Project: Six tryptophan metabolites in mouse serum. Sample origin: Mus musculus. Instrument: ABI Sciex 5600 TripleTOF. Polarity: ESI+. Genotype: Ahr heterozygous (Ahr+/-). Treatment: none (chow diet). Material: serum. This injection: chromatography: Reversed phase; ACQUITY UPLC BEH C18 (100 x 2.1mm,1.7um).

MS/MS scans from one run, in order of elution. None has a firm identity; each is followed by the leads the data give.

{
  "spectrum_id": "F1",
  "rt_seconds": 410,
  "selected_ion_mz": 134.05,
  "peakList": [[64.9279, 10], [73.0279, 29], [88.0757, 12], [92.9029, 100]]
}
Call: Reads as inorganic or metal-containing ion. This scan alone may not settle the call.

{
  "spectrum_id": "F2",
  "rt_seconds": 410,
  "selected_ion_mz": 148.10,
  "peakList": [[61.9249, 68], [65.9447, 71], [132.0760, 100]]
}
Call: Reads as inorganic or metal-containing ion. This scan alone may not settle the call.

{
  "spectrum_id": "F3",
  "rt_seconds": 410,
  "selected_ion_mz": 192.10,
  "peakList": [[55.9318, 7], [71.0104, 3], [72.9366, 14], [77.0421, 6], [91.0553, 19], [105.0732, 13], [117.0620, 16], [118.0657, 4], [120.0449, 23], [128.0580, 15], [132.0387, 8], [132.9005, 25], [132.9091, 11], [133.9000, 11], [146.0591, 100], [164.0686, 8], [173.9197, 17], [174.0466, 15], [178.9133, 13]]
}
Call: Reads as inorganic or metal-containing ion. This scan alone may not settle the call.
